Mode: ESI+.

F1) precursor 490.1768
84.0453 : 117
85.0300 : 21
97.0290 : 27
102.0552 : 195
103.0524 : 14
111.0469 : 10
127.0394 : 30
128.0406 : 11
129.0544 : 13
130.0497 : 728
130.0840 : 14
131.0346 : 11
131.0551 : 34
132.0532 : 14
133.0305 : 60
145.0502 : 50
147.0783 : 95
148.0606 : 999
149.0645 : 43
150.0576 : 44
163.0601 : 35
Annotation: Probably not a sample metabolite as such: magnesium adduct ion, MgC17H30N4O11+. (p = 0.56). RT 20 s.

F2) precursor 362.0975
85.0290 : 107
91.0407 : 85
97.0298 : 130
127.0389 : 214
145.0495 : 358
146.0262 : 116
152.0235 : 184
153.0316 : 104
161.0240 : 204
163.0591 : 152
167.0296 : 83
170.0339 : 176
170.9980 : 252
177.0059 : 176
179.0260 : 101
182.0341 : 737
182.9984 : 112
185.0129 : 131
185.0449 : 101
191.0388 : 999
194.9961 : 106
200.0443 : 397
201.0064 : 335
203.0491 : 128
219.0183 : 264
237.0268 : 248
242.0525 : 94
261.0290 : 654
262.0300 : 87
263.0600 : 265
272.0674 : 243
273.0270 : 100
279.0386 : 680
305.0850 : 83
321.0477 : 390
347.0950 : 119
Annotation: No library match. No formula scored well. Neutral losses: C6H10O5 to 200.0443, C6H12O6 to 182.0341. Small ions: 85.0290 C4H5O2+. RT 22 s.

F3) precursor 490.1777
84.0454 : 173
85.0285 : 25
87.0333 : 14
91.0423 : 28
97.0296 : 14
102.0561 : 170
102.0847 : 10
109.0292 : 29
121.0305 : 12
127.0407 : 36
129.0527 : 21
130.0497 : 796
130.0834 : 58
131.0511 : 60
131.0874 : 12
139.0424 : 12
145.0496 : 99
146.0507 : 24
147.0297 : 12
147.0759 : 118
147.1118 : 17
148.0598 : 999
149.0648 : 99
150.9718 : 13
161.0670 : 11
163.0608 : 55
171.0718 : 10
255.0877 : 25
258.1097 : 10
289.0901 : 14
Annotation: Probably not a sample metabolite as such: magnesium adduct ion, MgC17H30N4O11+. (p = 0.56). RT 22 s.

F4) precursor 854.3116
96.0471 : 16
126.0573 : 43
138.0549 : 197 "C7H8NO2+"
139.0574 : 15
140.0659 : 14
144.0672 : 61
163.0592 : 14
166.0898 : 53
168.0661 : 213 "C8H10NO3+"
169.0796 : 23
184.0988 : 19
186.0771 : 179 "C8H12NO4+"
187.0800 : 21
204.0871 : 682 "C8H14NO5+"
205.0907 : 47
249.0409 : 13
249.1044 : 15
264.0690 : 17
277.0167 : 14
350.1377 : 15
353.0766 : 15
362.0990 : 29
365.1085 : 125 "C14H21O11+"
366.1401 : 302 "C14H24NO10+"
367.1414 : 22
436.1252 : 24
438.1225 : 14
443.1135 : 18
511.1635 : 999 "C20H31O15+"
511.2477 : 17
512.1912 : 183
513.0874 : 16
513.1708 : 88
517.0609 : 16
Annotation: Likely Glycan LNFP I, CC(=O)NC1C(OC2C(O)C(CO)OC(OC3C(CO)OC(O)C(O)C3O)C2O)OC(CO)C(O)C1OC1OC(CO)C(O)C(O)C1OC1OC(C)C(O)C(O)C1O or a close isomer (C32H55NO25, [M+H]+). This scan alone may not settle the call. (p = 0.86). RT 34 s.
Chance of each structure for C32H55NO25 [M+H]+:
- CC(=O)NC1C(OC2C(CO)OC(OC3C(CO)OC(O)C(O)C3O)C(O)C2O)OC(CO)C(OC2OC(CO)C(O)C(O)C2O)C1OC1OC(C)C(O)C(O)C1O (0.04)
- Glycan LNFP III, CC(=O)NC1C(OC2C(O)C(CO)OC(OC3C(CO)OC(O)C(O)C3O)C2O)OC(CO)C(OC2OC(CO)C(O)C(O)C2O)C1OC1OC(C)C(O)C(O)C1O (0.04)
- Glycan LNFP I, CC(=O)NC1C(OC2C(O)C(CO)OC(OC3C(CO)OC(O)C(O)C3O)C2O)OC(CO)C(O)C1OC1OC(CO)C(O)C(O)C1OC1OC(C)C(O)C(O)C1O (0.04)
- Lacto-N-fucopentaose-2, CC(=O)NC1C(OC2C(O)C(CO)OC(OC(C(O)CO)C(O)C(O)C=O)C2O)OC(CO)C(OC2OC(C)C(O)C(O)C2O)C1OC1OC(CO)C(O)C(O)C1O (0.04)
- CC(=O)NC1C(OC2C(O)C(CO)OC(OC3C(CO)OC(O)C(O)C3O)C2O)OC(CO)C(OC2OC(C)C(O)C(O)C2O)C1OC1OC(CO)C(O)C(O)C1O (0.03)
- something else (0.81)

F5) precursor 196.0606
80.0520 : 73
108.0451 : 940 "C6H6NO+ (loss of C3H4O3)"
108.1062 : 56
109.0475 : 139
120.9542 : 44
135.0423 : 63
136.0401 : 999 "C7H6NO2+ (loss of C2H4O2)"
136.0650 : 65
137.0416 : 113
138.0683 : 66
150.0545 : 63 "C8H8NO2+ (loss of CH2O2)"
151.0175 : 40
153.0727 : 37
154.0521 : 52
158.9650 : 41
163.9823 : 37
176.9766 : 104
178.0523 : 136
179.0579 : 54
Annotation: [M+H]+ of C9H9NO4; best candidate, uncertain: N-Acetyl Mesalazine, CC(=O)Nc1ccc(O)c(C(=O)O)c1. The call may need more than this one scan. (p = 0.51). RT 93 s.
Chance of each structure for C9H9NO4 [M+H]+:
- N-Acetyl Mesalazine, CC(=O)Nc1ccc(O)c(C(=O)O)c1 (0.51)
- something else (0.49)

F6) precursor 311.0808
84.9612 : 25
92.0514 : 75
96.0459 : 27
108.0444 : 249 "C6H6NO+"
109.0529 : 30
124.0510 : 56 "C5H6N3O+ (loss of C7H9NO3S)"
139.0557 : 33
140.0461 : 26
141.0583 : 99
154.0242 : 38
154.0615 : 261 "C6H8N3O2+ (loss of C6H7NO2S)"
155.0710 : 72 "C8H11O3+ (loss of C4H4N4OS)"
156.0122 : 348 "C6H6NO2S+ (loss of C6H9N3O2)"
156.0765 : 999 "C6H10N3O2+ (loss of C6H5NO2S)"
156.1136 : 28
157.0831 : 124
158.0437 : 42
160.0496 : 43
165.0430 : 25
169.0038 : 32
173.0577 : 111 "C9H7N3O+•"
178.0480 : 25
191.9530 : 28
193.9106 : 35
218.0218 : 69
226.9873 : 30
230.0810 : 139 "C11H10N4O2+•"
235.0060 : 36
236.1022 : 30
244.1082 : 26
245.1007 : 183
246.1089 : 28
247.0934 : 34
271.0513 : 25
280.9399 : 31
311.0780 : 316 "C12H15N4O4S+ (precursor)"
Annotation: [M+H]+ of C12H14N4O4S, probably Sulfadimethoxine, COc1cc(NS(=O)(=O)c2ccc(N)cc2)nc(OC)n1. Class: Benzene and substituted derivatives. (p = 0.75). RT 230 s.
Chance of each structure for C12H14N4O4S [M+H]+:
- Sulfadimethoxine, COc1cc(NS(=O)(=O)c2ccc(N)cc2)nc(OC)n1 (0.75)
- sulphamoprine, COc1cc(OC)nc(NS(=O)(=O)c2ccc(N)cc2)n1 (0.09)
- Sulfadoxine, COc1ncnc(NS(=O)(=O)c2ccc(N)cc2)c1OC (0.05)
- something else (0.11)

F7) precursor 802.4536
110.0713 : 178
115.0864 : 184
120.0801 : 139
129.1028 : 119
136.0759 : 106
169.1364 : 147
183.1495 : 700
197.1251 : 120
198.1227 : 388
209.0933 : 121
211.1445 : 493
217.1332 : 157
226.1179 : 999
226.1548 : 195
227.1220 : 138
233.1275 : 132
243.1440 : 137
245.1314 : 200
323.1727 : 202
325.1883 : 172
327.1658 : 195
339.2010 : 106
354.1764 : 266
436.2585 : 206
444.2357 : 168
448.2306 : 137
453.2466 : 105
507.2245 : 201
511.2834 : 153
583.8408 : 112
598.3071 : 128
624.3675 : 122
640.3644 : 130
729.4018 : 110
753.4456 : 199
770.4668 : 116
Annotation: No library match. No formula scored well. Small ions: 129.1028 C6H13N2O+, 120.0801 C8H10N+, 115.0864 C5H11N2O+, 110.0713 C5H8N3+. RT 302 s.

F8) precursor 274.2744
84.9596 : 19
89.0792 : 14
102.0909 : 32 "C5H12NO+ (loss of C11H24O)"
106.0842 : 35
112.9932 : 9
122.0187 : 14
131.0422 : 13
150.9576 : 13
163.0577 : 10
169.0533 : 10
172.9205 : 13
178.9986 : 10
189.0380 : 11
192.9228 : 10
204.9981 : 9
208.9832 : 13
210.8918 : 9
212.2383 : 24 "C14H30N+ (loss of C2H6O2)"
219.0550 : 13
224.9685 : 10
228.9359 : 9
230.2475 : 63 "C14H32NO+ (loss of C2H4O)"
231.1395 : 10
231.2558 : 9
232.9398 : 12
237.1119 : 13
256.2624 : 248 "C16H34NO+ (loss of H2O)"
257.2672 : 13
258.2691 : 11
268.9221 : 11
274.2737 : 999 "C16H36NO2+ (precursor)"
Annotation: Best ion formula, uncertain: C16H36NO2+. (p = 0.80). RT 318 s.
Chance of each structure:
- Lauryldiethanolamine, CCCCCCCCCCCCN(CCO)CCO as [M+H]+ (0.08)
- Palmitic acid, CCCCCCCCCCCCCCCC(=O)O as [M+NH4]+ (0.06)
- 1-(4-hydroxybutylamino)dodecan-2-ol, CCCCCCCCCCC(O)CNCCCCO as [M+H]+ (0.03)
- something else (0.83)

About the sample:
Source: Homo sapiens
MS platform: maXis
This injection: method: positive ESI, C18 RP-UPLC, maXis Impact, 10 uL injection; material: breast milk; clinical group: healthy; extract: methanol-water (4:1)
Tags: breast milk, GNPS, SEED CMI
